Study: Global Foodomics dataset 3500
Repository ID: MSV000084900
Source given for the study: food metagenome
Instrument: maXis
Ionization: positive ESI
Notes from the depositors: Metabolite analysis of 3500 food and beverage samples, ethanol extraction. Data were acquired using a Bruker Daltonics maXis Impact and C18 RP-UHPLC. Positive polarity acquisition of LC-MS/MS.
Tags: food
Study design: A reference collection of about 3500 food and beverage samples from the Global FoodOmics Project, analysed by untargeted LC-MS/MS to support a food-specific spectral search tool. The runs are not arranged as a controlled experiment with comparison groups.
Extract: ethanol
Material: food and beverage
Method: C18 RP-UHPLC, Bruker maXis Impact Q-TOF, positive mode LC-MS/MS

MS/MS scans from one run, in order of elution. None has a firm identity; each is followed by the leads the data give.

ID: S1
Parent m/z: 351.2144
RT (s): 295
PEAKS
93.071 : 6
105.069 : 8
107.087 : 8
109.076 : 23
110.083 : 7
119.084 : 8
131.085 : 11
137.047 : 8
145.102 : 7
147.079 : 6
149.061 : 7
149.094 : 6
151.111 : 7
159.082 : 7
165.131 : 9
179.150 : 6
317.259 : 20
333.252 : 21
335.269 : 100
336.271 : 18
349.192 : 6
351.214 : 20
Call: Ion formula probably C18H32NaO5+. Another ion of the same compound would help confirm this. Some main peaks are unassigned, so the spectrum may be mixed.

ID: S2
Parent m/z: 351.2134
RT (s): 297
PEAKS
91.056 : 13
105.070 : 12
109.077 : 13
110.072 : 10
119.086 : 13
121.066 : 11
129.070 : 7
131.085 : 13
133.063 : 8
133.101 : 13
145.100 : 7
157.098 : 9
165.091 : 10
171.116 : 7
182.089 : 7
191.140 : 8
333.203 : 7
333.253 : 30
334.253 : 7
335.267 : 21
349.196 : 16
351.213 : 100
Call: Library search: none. No formula scored well. Mass differences fit H2O to 333.203. Fragments with one fitting formula: 133.101 C10H13+, 131.085 C10H11+, 129.070 C10H9+, 121.066 C8H9O+, 119.086 C9H11+, 109.077 C6H9N2+, 105.070 C8H9+.

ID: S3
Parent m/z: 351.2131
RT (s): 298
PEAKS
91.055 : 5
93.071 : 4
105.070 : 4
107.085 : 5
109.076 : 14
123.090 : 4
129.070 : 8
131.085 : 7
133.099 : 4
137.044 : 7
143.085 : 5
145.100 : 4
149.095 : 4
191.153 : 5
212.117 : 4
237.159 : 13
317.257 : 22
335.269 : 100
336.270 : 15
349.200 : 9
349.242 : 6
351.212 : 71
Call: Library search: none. No formula scored well. Fragments with one fitting formula: 129.070 C10H9+, 109.076 C6H9N2+, 107.085 C8H11+.

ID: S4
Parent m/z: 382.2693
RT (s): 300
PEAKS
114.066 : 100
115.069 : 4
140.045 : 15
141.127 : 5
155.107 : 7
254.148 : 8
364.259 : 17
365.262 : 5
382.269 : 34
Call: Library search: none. Tentative formulas, best first: C20H36N3O4+ 0.63. Top candidate: [M+H]+ of C20H35N3O4. Under C20H36N3O4+: peaks explained: 364.259 C20H34N3O3+, 155.107 C9H15O2+, 140.045 C5H6N3O2+, 114.066 C4H8N3O+. Mass differences fit H2O to 364.259.

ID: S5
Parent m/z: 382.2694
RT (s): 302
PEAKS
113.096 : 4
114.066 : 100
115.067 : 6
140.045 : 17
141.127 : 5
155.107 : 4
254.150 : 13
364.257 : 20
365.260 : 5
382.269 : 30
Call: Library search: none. Tentative formulas, best first: C20H36N3O4+ 0.51. Top candidate: [M+H]+ of C20H35N3O4. Under C20H36N3O4+: fragments: 254.150 C12H20N3O3+, 155.107 C9H15O2+, 141.127 C9H17O+, 140.045 C5H6N3O2+, 114.066 C4H8N3O+, 113.096 C7H13O+.

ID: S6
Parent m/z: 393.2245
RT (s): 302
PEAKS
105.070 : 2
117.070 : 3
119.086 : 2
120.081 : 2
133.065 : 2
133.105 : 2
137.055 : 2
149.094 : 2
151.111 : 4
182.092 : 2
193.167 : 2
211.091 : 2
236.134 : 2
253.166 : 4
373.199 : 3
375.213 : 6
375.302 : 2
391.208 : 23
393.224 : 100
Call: Ion formula probably C20H34NaO6+.

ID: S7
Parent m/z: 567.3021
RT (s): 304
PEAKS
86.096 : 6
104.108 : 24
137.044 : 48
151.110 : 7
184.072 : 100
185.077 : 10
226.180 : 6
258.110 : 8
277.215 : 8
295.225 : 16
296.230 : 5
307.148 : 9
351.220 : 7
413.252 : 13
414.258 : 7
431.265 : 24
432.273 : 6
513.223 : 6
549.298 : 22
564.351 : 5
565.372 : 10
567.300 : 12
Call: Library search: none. No formula scored well. Fragments with one fitting formula: 104.108 C5H14NO+, 86.096 C5H12N+. Commonly read as 104.108 (choline), though other structures fit.

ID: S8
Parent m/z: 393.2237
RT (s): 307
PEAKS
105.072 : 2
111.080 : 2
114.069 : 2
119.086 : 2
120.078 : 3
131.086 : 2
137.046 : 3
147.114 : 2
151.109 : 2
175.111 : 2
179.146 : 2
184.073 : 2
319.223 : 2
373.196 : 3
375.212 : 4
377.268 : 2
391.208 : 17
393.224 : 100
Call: Ion formula probably C20H34NaO6+. This scan alone may not settle the call.

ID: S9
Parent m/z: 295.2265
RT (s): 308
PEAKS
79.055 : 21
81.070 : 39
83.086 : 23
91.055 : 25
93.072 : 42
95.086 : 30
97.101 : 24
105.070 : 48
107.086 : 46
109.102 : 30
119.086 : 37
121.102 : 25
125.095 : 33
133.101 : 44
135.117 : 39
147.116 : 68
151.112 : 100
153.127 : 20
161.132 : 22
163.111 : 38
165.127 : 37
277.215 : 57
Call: Tentatively the lipid FA 18:3;O (C18H30O3, [M+H]+). This scan alone may not settle the call. (p = 0.52).
Peak assignments: m/z 79.055 C6H7+; m/z 81.070 C6H9+; m/z 83.086 C6H11+; m/z 91.055 C7H7+; m/z 95.086 C7H11+; m/z 97.101 C7H13+; m/z 105.070 C8H9+; m/z 107.086 C8H11+; m/z 109.102 C8H13+; m/z 119.086 C9H11+; m/z 121.102 C9H13+; m/z 133.101 C10H13+; m/z 135.117 C10H15+; m/z 147.116 C11H15+; m/z 151.112 C10H15O+; m/z 153.127 C10H17O+; m/z 161.132 C12H17+; m/z 165.127 C11H17O+

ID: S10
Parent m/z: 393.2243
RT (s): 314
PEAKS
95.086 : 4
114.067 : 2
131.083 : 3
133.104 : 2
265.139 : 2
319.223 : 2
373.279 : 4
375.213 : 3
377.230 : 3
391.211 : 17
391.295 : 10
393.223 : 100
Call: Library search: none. No formula scored well. Mass differences fit H2O to 375.213, C2H2O3 to 319.223. Fragments with one fitting formula: 95.086 C7H11+.

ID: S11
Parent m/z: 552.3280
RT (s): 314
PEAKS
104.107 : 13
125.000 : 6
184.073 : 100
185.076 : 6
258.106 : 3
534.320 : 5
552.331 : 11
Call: Tentatively the lipid LPC 18:2;O2 (C26H50NO9P, [M+H]+). (p = 0.75).
Peak assignments: m/z 104.107 C5H14NO+; m/z 125.000 C2H6O4P+; m/z 184.073 C5H15NO4P+; m/z 534.320 C26H49NO8P+ (loss of H2O); m/z 552.331 C26H51NO9P+ precursor

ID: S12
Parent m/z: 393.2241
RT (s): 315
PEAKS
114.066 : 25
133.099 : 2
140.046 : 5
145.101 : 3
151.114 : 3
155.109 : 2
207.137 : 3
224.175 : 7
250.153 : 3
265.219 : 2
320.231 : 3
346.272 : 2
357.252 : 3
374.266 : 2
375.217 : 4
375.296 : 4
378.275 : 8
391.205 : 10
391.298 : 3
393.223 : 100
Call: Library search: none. No formula scored well. Fragments with one fitting formula: 145.101 C11H13+, 140.046 C5H6N3O2+, 114.066 C4H8N3O+.

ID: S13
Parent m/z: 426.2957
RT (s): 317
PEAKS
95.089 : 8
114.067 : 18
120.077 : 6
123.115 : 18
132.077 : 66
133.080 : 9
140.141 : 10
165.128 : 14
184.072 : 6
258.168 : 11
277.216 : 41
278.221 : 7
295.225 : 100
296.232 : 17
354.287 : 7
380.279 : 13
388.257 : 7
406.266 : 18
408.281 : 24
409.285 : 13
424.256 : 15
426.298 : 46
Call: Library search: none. No formula scored well. Fragments with one fitting formula: 165.128 C11H17O+.

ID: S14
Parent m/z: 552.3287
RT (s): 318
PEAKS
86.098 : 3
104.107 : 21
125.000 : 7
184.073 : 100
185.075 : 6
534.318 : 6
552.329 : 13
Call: Tentatively the lipid LPC 18:2;O2 (C26H50NO9P, [M+H]+). (p = 0.89).
Peak assignments: m/z 104.107 C5H14NO+; m/z 125.000 C2H6O4P+; m/z 184.073 C5H15NO4P+; m/z 534.318 C26H49NO8P+ (loss of H2O); m/z 552.329 C26H51NO9P+ precursor

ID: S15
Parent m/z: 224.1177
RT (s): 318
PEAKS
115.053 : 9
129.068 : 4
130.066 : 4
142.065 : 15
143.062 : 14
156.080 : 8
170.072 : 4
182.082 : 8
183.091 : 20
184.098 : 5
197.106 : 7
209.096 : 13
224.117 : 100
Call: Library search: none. No formula scored well. Mass differences fit HCN to 197.106. Fragments with one fitting formula: 142.065 C10H8N+, 130.066 C9H8N+. Commonly read as 130.066 (indole methylene), though other structures fit.

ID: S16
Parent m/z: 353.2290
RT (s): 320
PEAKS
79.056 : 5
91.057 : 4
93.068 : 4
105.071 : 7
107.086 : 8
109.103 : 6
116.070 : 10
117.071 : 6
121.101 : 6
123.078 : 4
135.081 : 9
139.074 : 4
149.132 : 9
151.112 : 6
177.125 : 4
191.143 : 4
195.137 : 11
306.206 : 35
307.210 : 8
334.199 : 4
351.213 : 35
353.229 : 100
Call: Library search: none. No formula scored well. Fragments with one fitting formula: 121.101 C9H13+, 117.071 C9H9+, 116.070 C5H10NO2+, 107.086 C8H11+, 105.071 C8H9+.

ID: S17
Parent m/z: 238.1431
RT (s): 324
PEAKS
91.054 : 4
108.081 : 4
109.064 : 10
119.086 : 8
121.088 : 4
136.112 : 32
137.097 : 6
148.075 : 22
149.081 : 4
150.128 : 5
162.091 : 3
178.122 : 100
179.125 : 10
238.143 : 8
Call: C13H20NO3+; most likely C13H19NO3 as [M+H]+. No structure assigned. (p = 0.88).
Peak assignments: m/z 109.064 C7H9O+; m/z 119.086 C9H11+; m/z 136.112 C9H14N+; m/z 137.097 C9H13O+; m/z 148.075 C9H10NO+ (loss of C4H10O2); m/z 150.128 C10H16N+ (loss of C3H4O3); m/z 178.122 C11H16NO+ (loss of C2H4O2); m/z 238.143 C13H20NO3+ precursor

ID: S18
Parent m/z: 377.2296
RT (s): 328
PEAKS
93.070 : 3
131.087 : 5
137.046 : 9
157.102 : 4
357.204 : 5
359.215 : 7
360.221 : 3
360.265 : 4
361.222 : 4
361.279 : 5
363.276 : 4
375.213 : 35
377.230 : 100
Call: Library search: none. No formula scored well. Fragments with one fitting formula: 157.102 C12H13+, 93.070 C7H9+.

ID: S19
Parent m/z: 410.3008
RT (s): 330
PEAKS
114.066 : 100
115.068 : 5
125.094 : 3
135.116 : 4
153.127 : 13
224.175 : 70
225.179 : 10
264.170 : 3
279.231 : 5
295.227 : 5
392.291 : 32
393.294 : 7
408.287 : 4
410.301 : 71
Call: C22H40N3O4+; most likely C22H39N3O4 as [M+H]+. No structure assigned. This scan alone may not settle the call. (p = 0.72).
Peak assignments: m/z 114.066 C4H8N3O+; m/z 153.127 C10H17O+; m/z 224.175 C12H22N3O+; m/z 295.227 C18H31O3+; m/z 392.291 C22H38N3O3+ (loss of H2O); m/z 410.301 C22H40N3O4+ precursor

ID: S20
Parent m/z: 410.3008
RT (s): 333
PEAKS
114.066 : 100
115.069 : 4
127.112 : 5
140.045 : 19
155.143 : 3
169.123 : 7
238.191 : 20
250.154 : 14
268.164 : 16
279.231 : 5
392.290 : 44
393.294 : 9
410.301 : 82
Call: Ion formula probably C22H40N3O4+. This scan alone may not settle the call. (p = 0.87).
Peak assignments: m/z 114.066 C4H8N3O+; m/z 127.112 C8H15O+; m/z 140.045 C5H6N3O2+; m/z 169.123 C10H17O2+; m/z 238.191 C13H24N3O+; m/z 392.290 C22H38N3O3+ (loss of H2O); m/z 410.301 C22H40N3O4+ precursor

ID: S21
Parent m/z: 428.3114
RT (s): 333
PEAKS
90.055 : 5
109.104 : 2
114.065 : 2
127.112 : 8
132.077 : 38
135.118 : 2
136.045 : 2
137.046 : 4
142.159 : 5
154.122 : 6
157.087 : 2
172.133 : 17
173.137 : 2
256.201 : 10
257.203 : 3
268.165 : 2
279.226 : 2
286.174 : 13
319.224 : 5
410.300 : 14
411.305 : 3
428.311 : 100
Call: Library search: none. No formula scored well. Mass differences fit H2O to 410.300. Fragments with one fitting formula: 157.087 C8H13O3+, 142.159 C9H20N+, 127.112 C8H15O+, 90.055 C3H8NO2+.

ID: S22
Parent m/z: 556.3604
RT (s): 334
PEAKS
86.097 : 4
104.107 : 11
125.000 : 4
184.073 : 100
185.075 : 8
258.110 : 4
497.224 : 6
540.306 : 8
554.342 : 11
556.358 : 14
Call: Tentatively the lipid LPC 18:0;O2 (C26H54NO9P, [M+H]+). (p = 0.74).
Peak assignments: m/z 86.097 C5H12N+; m/z 104.107 C5H14NO+; m/z 184.073 C5H15NO4P+; m/z 556.358 C26H55NO9P+ precursor
